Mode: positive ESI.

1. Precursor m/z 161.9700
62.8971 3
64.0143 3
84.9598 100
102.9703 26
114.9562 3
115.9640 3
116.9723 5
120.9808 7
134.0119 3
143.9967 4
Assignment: Reads as inorganic or metal-containing ion. Estimated probability 0.80. It comes off at 14 s.

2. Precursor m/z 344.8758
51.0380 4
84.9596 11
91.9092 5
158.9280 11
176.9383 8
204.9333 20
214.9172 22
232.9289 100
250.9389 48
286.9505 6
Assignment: Reads as inorganic or metal-containing ion. Estimated probability 0.80. It comes off at 15 s.

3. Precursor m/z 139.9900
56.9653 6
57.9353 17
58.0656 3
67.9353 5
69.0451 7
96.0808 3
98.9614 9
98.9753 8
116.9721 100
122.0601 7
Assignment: Reads as inorganic or metal-containing ion. Estimated probability 0.80. It comes off at 15 s.

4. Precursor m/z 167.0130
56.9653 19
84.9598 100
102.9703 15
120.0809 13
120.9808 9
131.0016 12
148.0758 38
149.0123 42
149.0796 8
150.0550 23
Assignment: No formula scored well. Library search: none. It comes off at 16 s.

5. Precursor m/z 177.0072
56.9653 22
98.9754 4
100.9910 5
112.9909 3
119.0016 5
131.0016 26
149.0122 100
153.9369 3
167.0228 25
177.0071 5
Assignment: Likely calcium adduct ion: CaC4H9O5+. Estimated probability 0.97. It comes off at 16 s.

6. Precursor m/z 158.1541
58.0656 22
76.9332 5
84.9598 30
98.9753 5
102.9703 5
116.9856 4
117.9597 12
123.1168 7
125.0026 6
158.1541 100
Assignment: C9H20NO+; most likely C9H19NO as [M+H]+. No structure assigned. It comes off at 16 s.

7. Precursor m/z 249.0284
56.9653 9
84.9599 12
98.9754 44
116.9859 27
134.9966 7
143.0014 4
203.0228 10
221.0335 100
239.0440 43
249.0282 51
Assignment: Likely calcium adduct ion: CaC7H13O7+. Estimated probability 0.95. It comes off at 17 s.

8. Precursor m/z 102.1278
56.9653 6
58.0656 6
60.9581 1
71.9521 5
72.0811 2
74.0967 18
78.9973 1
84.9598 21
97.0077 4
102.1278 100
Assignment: Ion formula C6H16N+; adduct and structure open. It comes off at 17 s.

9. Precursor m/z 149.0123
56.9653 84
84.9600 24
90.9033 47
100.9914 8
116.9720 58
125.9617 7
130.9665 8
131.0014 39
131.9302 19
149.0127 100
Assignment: Reads as inorganic or metal-containing ion. Estimated probability 0.80. It comes off at 18 s.

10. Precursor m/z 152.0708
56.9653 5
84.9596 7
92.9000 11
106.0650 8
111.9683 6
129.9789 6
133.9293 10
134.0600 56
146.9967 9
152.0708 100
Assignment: C8H10NO2+; most likely C8H9NO2 as [M+H]+. No structure assigned. Estimated probability 0.72. It comes off at 18 s.
Fragment ions: 106.0650 C7H8N+ (CH2O2 lost); 134.0600 C8H8NO+ (H2O lost); 152.0708 C8H10NO2+ precursor

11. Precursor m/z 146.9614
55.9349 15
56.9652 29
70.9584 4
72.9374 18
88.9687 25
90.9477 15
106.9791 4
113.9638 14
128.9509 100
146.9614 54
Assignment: Reads as inorganic or metal-containing ion. Estimated probability 0.80. It comes off at 19 s.

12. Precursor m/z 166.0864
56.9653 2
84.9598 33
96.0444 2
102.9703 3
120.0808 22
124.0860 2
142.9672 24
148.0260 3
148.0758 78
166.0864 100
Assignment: C9H12NO2+; most likely C9H11NO2 as [M+H]+. No structure assigned. Estimated probability 0.85. It comes off at 20 s.
Fragment ions: 120.0808 C8H10N+ (CH2O2 lost); 148.0758 C9H10NO+ (H2O lost); 166.0864 C9H12NO2+ precursor
Candidates for C9H11NO2 [M+H]+, with the chance of each: 0.14 Atrolactamide, CC(O)(C(N)=O)c1ccccc1; 0.86 something else

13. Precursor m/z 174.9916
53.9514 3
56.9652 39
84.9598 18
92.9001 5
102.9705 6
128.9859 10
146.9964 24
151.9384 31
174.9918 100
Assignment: Reads as inorganic or metal-containing ion. Estimated probability 0.80. It comes off at 21 s.

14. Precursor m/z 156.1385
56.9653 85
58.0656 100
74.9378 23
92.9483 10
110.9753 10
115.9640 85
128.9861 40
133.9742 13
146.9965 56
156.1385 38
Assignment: Likely Triacetonamine, CC1(C)CC(=O)CC(C)(C)N1 (C9H17NO, [M+H]+). Much of the strong signal is not assigned to this ion. It comes off at 21 s.

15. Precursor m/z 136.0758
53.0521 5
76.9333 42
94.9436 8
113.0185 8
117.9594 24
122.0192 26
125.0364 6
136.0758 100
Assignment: Ion formula C8H10NO+; adduct and structure open. A better scan would help confirm this. It comes off at 23 s.

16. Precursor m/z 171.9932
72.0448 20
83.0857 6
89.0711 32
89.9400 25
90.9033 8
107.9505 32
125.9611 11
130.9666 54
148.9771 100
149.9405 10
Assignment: Reads as inorganic or metal-containing ion. Estimated probability 0.80. It comes off at 66 s.

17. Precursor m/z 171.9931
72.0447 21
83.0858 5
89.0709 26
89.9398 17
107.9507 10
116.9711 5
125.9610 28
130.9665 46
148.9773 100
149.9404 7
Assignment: Reads as inorganic or metal-containing ion. Estimated probability 0.80. It comes off at 118 s.

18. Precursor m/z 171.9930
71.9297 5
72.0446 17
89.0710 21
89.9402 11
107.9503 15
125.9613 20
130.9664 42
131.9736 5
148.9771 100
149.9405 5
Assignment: Reads as inorganic or metal-containing ion. Estimated probability 0.80. It comes off at 149 s.

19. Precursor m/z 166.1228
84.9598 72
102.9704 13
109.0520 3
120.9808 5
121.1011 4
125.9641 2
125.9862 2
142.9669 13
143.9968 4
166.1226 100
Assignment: Tentative composition C10H16NO+. It comes off at 157 s.

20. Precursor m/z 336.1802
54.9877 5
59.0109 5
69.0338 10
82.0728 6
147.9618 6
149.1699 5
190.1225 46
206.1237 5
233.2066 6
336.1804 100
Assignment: Tentative composition C18H26NO5+. Estimated probability 0.51. It comes off at 162 s.
Fragment ions: 69.0338 C4H5O+; 190.1225 C12H16NO+; 336.1804 C18H26NO5+ precursor

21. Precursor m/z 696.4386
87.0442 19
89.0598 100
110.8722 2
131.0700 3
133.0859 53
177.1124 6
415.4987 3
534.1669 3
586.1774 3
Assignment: Likely HO-PEG15-OH, OCCOCCOCCOCCOCCOCCOCCOCCOCCOCCOCCOCCOCCOCCOCCO (C30H62O16, [M+NH4]+). Likely class: Organooxygen compounds. Estimated probability 0.89. It comes off at 190 s.
Fragment ions: 87.0442 C4H7O2+; 89.0598 C4H9O2+; 133.0859 C6H13O3+; 177.1124 C8H17O4+
Candidates for C30H62O16 [M+NH4]+, with the chance of each: 0.89 HO-PEG15-OH, OCCOCCOCCOCCOCCOCCOCCOCCOCCOCCOCCOCCOCCOCCOCCO; 0.11 something else

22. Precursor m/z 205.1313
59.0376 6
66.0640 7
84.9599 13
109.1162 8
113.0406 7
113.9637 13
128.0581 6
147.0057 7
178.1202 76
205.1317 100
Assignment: Tentative composition C10H18N2NaO+. Estimated probability 0.79. It comes off at 202 s.
Fragment ions: 178.1202 C9H17NNaO+ (HCN lost); 205.1317 C10H18N2NaO+ precursor

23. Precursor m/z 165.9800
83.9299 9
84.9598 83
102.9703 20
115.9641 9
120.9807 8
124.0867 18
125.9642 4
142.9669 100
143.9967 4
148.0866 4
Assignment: Reads as inorganic or metal-containing ion. Estimated probability 0.80. It comes off at 358 s.

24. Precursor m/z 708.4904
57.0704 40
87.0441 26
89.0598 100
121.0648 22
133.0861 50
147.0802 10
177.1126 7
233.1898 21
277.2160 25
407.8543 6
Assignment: Likely Octoxynol-11, CC(C)(C)CC(C)(C)c1ccc(OCCOCCOCCOCCOCCOCCOCCOCCOCCOCCOCCO)cc1 (C36H66O12, [M+NH4]+). Estimated probability 0.75. It comes off at 384 s.
Fragment ions: 57.0704 C4H9+; 87.0441 C4H7O2+; 89.0598 C4H9O2+; 121.0648 C8H9O+; 133.0861 C6H13O3+; 147.0802 C10H11O+; 177.1126 C8H17O4+; 233.1898 C16H25O+; 277.2160 C18H29O2+
Candidates for C36H66O12 [M+NH4]+, with the chance of each: 0.75 Octoxynol-11, CC(C)(C)CC(C)(C)c1ccc(OCCOCCOCCOCCOCCOCCOCCOCCOCCOCCOCCO)cc1; 0.03 CCCCCCCCc1ccc(OCCOCCOCCOCCOCCOCCOCCOCCOCCOCCOCCO)cc1; 0.22 something else

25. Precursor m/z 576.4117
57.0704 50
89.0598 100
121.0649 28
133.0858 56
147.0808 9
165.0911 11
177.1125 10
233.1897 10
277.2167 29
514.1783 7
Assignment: Tentatively Anapoe-X-114, CC(C)(C)CC(C)(C)c1ccc(OCCOCCOCCOCCOCCOCCOCCOCCO)cc1 (C30H54O9, [M+NH4]+). Estimated probability 0.51. It comes off at 385 s.
Fragment ions: 57.0704 C4H9+; 89.0598 C4H9O2+; 121.0649 C8H9O+; 133.0858 C6H13O3+; 147.0808 C10H11O+; 165.0911 C10H13O2+; 177.1125 C8H17O4+; 233.1897 C16H25O+; 277.2167 C18H29O2+
Candidates for C30H54O9 [M+NH4]+, with the chance of each: 0.51 Anapoe-X-114, CC(C)(C)CC(C)(C)c1ccc(OCCOCCOCCOCCOCCOCCOCCOCCO)cc1; 0.11 CCCCCCCCc1ccc(OCCOCCOCCOCCOCCOCCOCCOCCO)cc1; 0.38 something else

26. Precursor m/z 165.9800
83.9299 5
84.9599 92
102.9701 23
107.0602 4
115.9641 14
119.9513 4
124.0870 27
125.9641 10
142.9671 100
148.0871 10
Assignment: Reads as inorganic or metal-containing ion. Estimated probability 0.80. It comes off at 392 s.

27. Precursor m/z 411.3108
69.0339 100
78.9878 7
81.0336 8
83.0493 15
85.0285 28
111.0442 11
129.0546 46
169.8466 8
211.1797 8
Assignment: Tentative composition C24H43O5+. Estimated probability 0.80. It comes off at 426 s.
Fragment ions: 69.0339 C4H5O+; 81.0336 C5H5O+; 83.0493 C5H7O+; 85.0285 C4H5O2+; 111.0442 C6H7O2+; 129.0546 C6H9O3+
Candidates, with the chance of each: 0.42 CCCCCCCCC=CCCCCCCCC(=O)OC1COC2C(O)COC12 as [M+H]+; 0.12 Sorbitan monooleate, CCCCCCCCC=CCCCCCCCC(=O)OCC(O)C1OCC(O)C1O as [M+H-H2O]+; 0.46 something else

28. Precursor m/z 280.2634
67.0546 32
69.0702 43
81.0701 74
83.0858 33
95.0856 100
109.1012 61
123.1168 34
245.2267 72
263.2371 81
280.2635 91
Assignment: Ion formula C18H34NO+; adduct and structure open. Estimated probability 1.00. It comes off at 437 s.
Fragment ions: 67.0546 C5H7+; 69.0702 C5H9+; 81.0701 C6H9+; 83.0858 C6H11+; 95.0856 C7H11+; 109.1012 C8H13+; 123.1168 C9H15+; 245.2267 C18H29+ (H2O + NH3 lost); 263.2371 C18H31O+ (NH3 lost); 280.2635 C18H34NO+ precursor

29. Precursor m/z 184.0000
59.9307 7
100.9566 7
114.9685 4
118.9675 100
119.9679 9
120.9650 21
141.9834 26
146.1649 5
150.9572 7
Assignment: Reads as inorganic or metal-containing ion. Estimated probability 0.80. It comes off at 484 s.

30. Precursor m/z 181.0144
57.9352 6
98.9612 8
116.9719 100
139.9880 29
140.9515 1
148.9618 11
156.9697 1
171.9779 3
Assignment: Reads as inorganic or metal-containing ion. Estimated probability 0.80. It comes off at 507 s.

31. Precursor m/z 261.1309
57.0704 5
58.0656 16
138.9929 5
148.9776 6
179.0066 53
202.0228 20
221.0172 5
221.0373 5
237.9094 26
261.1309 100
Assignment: No formula scored well. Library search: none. It comes off at 707 s.

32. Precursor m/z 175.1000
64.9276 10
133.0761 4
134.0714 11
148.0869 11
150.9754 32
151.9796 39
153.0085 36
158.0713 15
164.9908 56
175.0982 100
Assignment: No formula scored well. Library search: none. It comes off at 707 s.

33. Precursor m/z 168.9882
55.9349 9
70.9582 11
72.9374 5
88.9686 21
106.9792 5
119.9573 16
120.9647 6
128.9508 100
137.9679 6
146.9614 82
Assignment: Reads as inorganic or metal-containing ion. Estimated probability 0.80. It comes off at 715 s.

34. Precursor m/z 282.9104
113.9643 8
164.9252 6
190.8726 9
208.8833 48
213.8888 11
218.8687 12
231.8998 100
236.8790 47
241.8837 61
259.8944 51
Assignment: Reads as inorganic or metal-containing ion. Estimated probability 0.80. It comes off at 716 s.

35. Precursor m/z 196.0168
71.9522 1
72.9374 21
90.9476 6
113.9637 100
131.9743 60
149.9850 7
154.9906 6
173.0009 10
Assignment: Reads as inorganic or metal-containing ion. Estimated probability 0.80. It comes off at 729 s.

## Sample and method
MS platform: Q Exactive
Sample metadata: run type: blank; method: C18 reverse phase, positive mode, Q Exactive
Project: ONR Primary - plasma
Keywords: GNPS, sleep, metabolomics
Repository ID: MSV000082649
